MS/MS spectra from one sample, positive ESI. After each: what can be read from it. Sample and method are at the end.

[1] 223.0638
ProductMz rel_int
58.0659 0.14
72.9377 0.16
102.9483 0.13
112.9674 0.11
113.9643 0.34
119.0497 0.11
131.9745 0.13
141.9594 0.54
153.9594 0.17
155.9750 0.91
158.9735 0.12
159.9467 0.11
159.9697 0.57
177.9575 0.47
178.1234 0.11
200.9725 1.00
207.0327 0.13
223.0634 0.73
Reads as inorganic or metal-containing ion. This scan alone may not settle the call. Eluted at 353 s.

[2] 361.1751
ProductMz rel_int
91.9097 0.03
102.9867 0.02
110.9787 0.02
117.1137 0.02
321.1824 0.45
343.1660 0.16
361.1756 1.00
Mass differences fit H2O to 343.1660. Formula candidates: C19H25N2O5+ (65% of fragment height). If right, neutral C19H24N2O5, [M+H]+. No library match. Eluted at 355 s.

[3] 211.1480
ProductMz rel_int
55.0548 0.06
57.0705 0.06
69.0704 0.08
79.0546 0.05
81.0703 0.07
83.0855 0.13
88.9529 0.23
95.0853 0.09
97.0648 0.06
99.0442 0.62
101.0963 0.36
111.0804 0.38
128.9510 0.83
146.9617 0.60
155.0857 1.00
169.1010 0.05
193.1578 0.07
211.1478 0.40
The ion is C16H19+. This scan alone may not settle the call. Much of the strong signal is not assigned to this ion. Eluted at 356 s.

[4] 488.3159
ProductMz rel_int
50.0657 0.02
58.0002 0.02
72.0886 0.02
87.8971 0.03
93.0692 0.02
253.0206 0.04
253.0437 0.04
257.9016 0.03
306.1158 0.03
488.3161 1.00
Ion formula probably C27H47NNaO3S+. This ion alone may not settle the call. Eluted at 356 s.

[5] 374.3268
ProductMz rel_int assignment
57.0704 0.02
71.0858 0.02
151.0759 0.04
167.0464 0.01
191.1065 0.04
255.2319 1.00 C16H31O2+
256.2357 0.11
374.3274 0.18 C21H44NO4+ precursor
Ion formula probably C21H44NO4+. Eluted at 358 s.

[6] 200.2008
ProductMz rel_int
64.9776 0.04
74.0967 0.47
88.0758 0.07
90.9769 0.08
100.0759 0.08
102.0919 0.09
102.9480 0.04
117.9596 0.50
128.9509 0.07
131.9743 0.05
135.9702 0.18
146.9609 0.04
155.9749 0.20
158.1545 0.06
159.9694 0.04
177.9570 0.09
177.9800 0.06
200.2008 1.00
Ion C12H26NO+, likely [M+H]+ of C12H25NO; structure open. Eluted at 358 s.

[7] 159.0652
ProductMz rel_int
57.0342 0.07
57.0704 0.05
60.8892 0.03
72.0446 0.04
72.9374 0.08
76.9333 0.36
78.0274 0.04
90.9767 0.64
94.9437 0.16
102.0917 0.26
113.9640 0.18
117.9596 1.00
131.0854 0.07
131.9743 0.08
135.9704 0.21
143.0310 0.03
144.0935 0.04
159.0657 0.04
Reads as inorganic or metal-containing ion. Eluted at 358 s.

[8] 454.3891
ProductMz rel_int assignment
81.0699 0.09 C6H9+
95.0857 0.07 C7H11+
109.1016 0.06 C8H13+
121.1010 0.06 C9H13+
133.1015 0.08 C10H13+
147.1171 0.06 C11H15+
149.0954 0.06 C10H13O+
171.1167 0.07 C13H15+
185.1172 0.04 C10H17O3+
199.1693 1.00 C12H23O2+
200.1720 0.06
262.7948 0.05
275.2340 0.05
347.2238 0.04
383.3292 0.46
384.3374 0.10
401.3392 0.42
413.2046 0.05
Tentatively 5beta-cholestane-3alpha,7alpha,12alpha,26-tetrol, CC(CO)CCCC(C)C1CCC2C3C(O)CC4CC(O)CCC4(C)C3CC(O)C12C or a related isomer (C27H48O4, [M+NH4]+). Eluted at 359 s.
Candidates for C27H48O4 [M+NH4]+, with the chance of each: 15% 5beta-cholestane-3alpha,7alpha,12alpha,26-tetrol, CC(CO)CCCC(C)C1CCC2C3C(O)CC4CC(O)CCC4(C)C3CC(O)C12C; 6% 5beta-Cholestane-3alpha,7alpha,12alpha,23-tetrol, CC(C)CC(O)CC(C)C1CCC2C3C(O)CC4CC(O)CCC4(C)C3CC(O)C12C; 5% 5beta-cholestane-3alpha,7alpha,12alpha,24-tetrol, CC(C)C(O)CCC(C)C1CCC2C3C(O)CC4CC(O)CCC4(C)C3CC(O)C12C; 4% CCC1C(O)C2C(CC(O)C3(C)C(C(C)CC(C)CO)CCC23)C2(C)CCC(O)CC12; 3% Cholestane-3,7,12,25-tetrol, CC(CCCC(C)(C)O)C1CCC2C3C(O)CC4CC(O)CCC4(C)C3CC(O)C12C; 67% other

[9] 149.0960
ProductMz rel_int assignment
77.9450 0.03
79.0543 0.04 C6H7+ (C4H6O lost)
91.0544 0.07 C7H7+ (C3H6O lost)
91.9108 0.04
93.0700 0.25 C7H9+ (C3H4O lost)
105.0336 0.15 C7H5O+ (C3H8 lost)
105.0700 0.07 C8H9+ (C2H4O lost)
107.0857 0.07 C8H11+ (C2H2O lost)
121.0283 0.07
121.0641 0.05 C8H9O+ (C2H4 lost)
121.1015 0.17 C9H13+ (CO lost)
132.1018 0.04
149.0963 1.00 C10H13O+ precursor
Ion C10H13O+, likely [M+H]+ of C10H12O; structure open. Eluted at 361 s.
Candidates for C10H12O [M+H]+, with the chance of each: 9% Mesitaldehyde, Cc1cc(C)c(C=O)c(C)c1; 3% Cuminaldehyde, CC(C)c1ccc(C=O)cc1; 3% 2,4,5-trimethylbenzaldehyde, Cc1cc(C)c(C=O)cc1C; 85% other

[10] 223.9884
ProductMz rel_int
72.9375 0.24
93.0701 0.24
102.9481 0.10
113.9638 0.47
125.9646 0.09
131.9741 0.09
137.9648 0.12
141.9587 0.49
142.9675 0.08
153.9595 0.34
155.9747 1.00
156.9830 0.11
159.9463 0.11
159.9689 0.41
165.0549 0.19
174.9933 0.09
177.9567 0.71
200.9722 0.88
Reads as inorganic or metal-containing ion. Eluted at 363 s.

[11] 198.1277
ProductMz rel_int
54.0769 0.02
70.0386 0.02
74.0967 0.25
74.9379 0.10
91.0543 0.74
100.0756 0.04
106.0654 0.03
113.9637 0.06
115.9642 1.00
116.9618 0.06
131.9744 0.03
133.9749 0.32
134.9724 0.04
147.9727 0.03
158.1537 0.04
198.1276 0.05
The ion is C14H16N+. Much of the strong signal is not assigned to this ion. Eluted at 363 s.

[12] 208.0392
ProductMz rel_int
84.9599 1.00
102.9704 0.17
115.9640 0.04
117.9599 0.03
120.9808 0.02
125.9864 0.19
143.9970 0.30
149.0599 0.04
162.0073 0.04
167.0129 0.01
Reads as calcium adduct ion (CaC7H10N3O2+). Eluted at 364 s.

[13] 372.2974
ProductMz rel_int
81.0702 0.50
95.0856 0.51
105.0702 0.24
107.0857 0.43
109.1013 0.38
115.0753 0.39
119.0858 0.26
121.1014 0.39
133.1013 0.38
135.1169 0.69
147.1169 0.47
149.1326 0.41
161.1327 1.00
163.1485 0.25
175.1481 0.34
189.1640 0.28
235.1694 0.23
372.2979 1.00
Fragments with one fitting formula: 163.1485 C12H19+, 161.1327 C12H17+, 149.1326 C11H17+, 147.1169 C11H15+, 135.1169 C10H15+, 133.1013 C10H13+, 121.1014 C9H13+, 119.0858 C9H11+, 115.0753 C6H11O2+, 109.1013 C8H13+, 107.0857 C8H11+, 105.0702 C8H9+, 95.0856 C7H11+, 81.0702 C6H9+. No formula scored well. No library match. Eluted at 364 s.

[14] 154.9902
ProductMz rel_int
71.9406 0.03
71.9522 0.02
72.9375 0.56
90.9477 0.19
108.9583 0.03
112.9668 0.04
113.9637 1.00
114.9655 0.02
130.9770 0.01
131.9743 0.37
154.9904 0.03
Reads as inorganic or metal-containing ion. Eluted at 367 s.

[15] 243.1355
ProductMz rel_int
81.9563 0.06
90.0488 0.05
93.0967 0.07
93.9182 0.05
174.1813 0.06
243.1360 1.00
The ion is C14H20NaO2+. This ion alone may not settle the call. Eluted at 368 s.

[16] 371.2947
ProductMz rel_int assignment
81.0703 0.14 C6H9+
83.0856 0.09 C6H11+
93.0702 0.13 C7H9+
95.0856 0.34 C7H11+
107.0857 0.12 C8H11+
109.1011 0.22 C8H13+
115.0757 0.09 C6H11O2+
119.0854 0.09 C9H11+
121.1014 0.25 C9H13+
135.1170 0.23 C10H15+
145.1018 0.09 C11H13+
147.1169 0.12 C11H15+
149.1330 0.11 C11H17+
161.1328 0.15 C12H17+
215.1801 0.11 C16H23+
255.2320 0.11 C16H31O2+
261.1850 0.09 C17H25O2+
371.2945 1.00 C25H39O2+ precursor
[M+H-2H2O]+ of C25H42O4; probably Methyl Deoxycholate, COC(=O)CCC(C)C1CCC2C3CCC4CC(O)CCC4(C)C3CC(O)C12C or a near isomer. Class: Steroids and steroid derivatives. Eluted at 368 s.
Candidates, with the chance of each: 26% Methyl Deoxycholate, COC(=O)CCC(C)C1CCC2C3CCC4CC(O)CCC4(C)C3CC(O)C12C as [M+H-2H2O]+; 6% COC(=O)CCC(C)C1CCC2C3C(O)CC4CC(O)CCC4(C)C3CCC12C as [M+H-2H2O]+; 5% COC(=O)CCC(C)C1CCC2C3CCC4C=CCCC4(C)C3CC(O)C12C as [M+H-H2O]+; 5% COC(=O)CCC(C)C1CCC2C3CCC4CC(O)CCC4(C)C3C(O)CC12C as [M+H-2H2O]+; 3% CC(CCC(=O)O)C1(C)CCC2C3C(O)CC4CC(O)CCC4(C)C3CCC21C as [M+H-2H2O]+; 55% other

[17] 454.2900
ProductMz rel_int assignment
57.0705 0.07 C4H9+
57.9693 0.04
62.0606 0.18 C2H8NO+
69.0704 0.06 C5H9+
71.0860 0.07 C5H11+
81.0701 0.07 C6H9+
83.0856 0.05 C6H11+
95.0857 0.05 C7H11+
98.9842 0.13 H4O4P+
109.1013 0.15 C8H13+
123.1175 0.04 C9H15+
133.8550 0.03
155.0104 0.48 C3H8O5P+
173.0214 0.04 C3H10O6P+
183.7795 0.04
282.2787 0.07 C18H36NO+
313.2728 1.00 C19H37O3+
314.2770 0.07
A weak lead: LPE 16:0, C21H44NO7P, [M+H]+. Eluted at 370 s.

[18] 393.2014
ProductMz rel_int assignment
125.1158 0.07
133.0434 0.06
214.8124 0.07
229.1175 0.53 C10H17N2O4+
393.2028 1.00 C20H29N2O6+ precursor
Ion formula probably C20H29N2O6+. This scan alone may not settle the call. Eluted at 370 s.

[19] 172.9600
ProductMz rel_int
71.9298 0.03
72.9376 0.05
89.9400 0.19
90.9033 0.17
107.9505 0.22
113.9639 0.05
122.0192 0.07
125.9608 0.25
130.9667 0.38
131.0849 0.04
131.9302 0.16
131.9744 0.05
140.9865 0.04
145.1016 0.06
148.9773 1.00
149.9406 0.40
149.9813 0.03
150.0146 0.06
Reads as inorganic or metal-containing ion. Eluted at 371 s.

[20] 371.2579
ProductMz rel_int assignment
64.9779 0.06
91.9096 0.05
119.8409 0.04
121.1012 0.06 C9H13+
135.1164 0.08 C10H15+
149.0967 0.09 C10H13O+
161.0963 0.09 C11H13O+
163.1120 0.06 C11H15O+
172.8421 0.05
173.1317 0.06 C13H17+
213.9875 0.05
235.1696 0.26 C15H23O2+
333.6613 0.05
371.2576 1.00 C24H35O3+ precursor
Ion formula probably C24H35O3+. Eluted at 371 s.

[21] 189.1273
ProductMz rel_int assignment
58.9321 0.03
149.0231 0.09
174.1044 0.18 C12H14O+•
189.1275 1.00 C13H17O+ precursor
Ion C13H17O+, likely [M+H]+ of C13H16O; structure open. Eluted at 372 s.
Candidates for C13H16O [M+H]+, with the chance of each: 27% 2,3,5,6,7-pentamethyl-1-benzofuran, Cc1cc2c(C)c(C)oc2c(C)c1C; 8% 4-cyclopentylidene-2,6-dimethylcyclohexa-2,5-dien-1-one, CC1=CC(=C2CCCC2)C=C(C)C1=O; 7% 5,6,7,8-tetramethyl-4H-chromene, Cc1c(C)c(C)c2c(c1C)CC=CO2; 58% other

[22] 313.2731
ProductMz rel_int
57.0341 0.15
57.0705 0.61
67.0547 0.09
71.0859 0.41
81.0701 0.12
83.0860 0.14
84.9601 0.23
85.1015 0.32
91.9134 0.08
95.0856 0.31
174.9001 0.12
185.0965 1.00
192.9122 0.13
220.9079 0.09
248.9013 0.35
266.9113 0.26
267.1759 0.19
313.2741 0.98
Ion formula probably C19H37O3+. This scan alone may not settle the call. Eluted at 372 s.

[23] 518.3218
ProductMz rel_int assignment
86.0967 0.12 C5H12N+
90.9766 0.08
104.1071 1.00 C5H14NO+
120.0569 0.04
120.0658 0.05 C4H10NO3+
146.9821 0.09 C2H5NaO4P+
153.1967 0.05
297.9919 0.05
301.7766 0.05
354.7705 0.05
388.6881 0.06
459.2470 0.40 C21H41NaO7P+ (C3H9N lost)
Likely the lipid LPC 16:0 (C24H50NO7P, [M+Na]+). Eluted at 374 s.

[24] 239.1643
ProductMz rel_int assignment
89.0599 0.02
95.0855 0.02
109.0653 0.02
109.1013 0.03
119.0854 0.03
123.0808 0.07 C8H11O+
137.0962 0.02
161.1337 0.02
179.1433 1.00 C12H19O+ (C2H4O2 lost)
180.1469 0.09
193.1590 0.11 C13H21O+ (CH2O2 lost)
208.9619 0.02
221.1525 0.03
239.1639 0.29 C14H23O3+ precursor
Tentatively 3,4-Dimethyl-5-pentyl-2-furanpropanoic acid, CCCCCc1oc(CCC(=O)O)c(C)c1C or a related isomer (C14H22O3, [M+H]+). Eluted at 375 s.
Candidates for C14H22O3 [M+H]+, with the chance of each: 44% 3,4-Dimethyl-5-pentyl-2-furanpropanoic acid, CCCCCc1oc(CCC(=O)O)c(C)c1C; 56% other

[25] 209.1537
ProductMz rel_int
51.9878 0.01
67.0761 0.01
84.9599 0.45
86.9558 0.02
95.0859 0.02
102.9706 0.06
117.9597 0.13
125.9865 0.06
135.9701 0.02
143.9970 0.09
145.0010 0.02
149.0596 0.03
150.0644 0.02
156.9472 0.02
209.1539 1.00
The ion is C13H21O2+. This scan alone may not settle the call. Eluted at 375 s.

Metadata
Source: Rattus norvegicus
Instrument: Q Exactive
Preparation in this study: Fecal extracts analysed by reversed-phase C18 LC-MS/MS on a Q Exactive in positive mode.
Setting: normal light-dark cycle
Treatment: control diet
Material: feces
Dataset: ONR Primary - Rat - fecal
Accession: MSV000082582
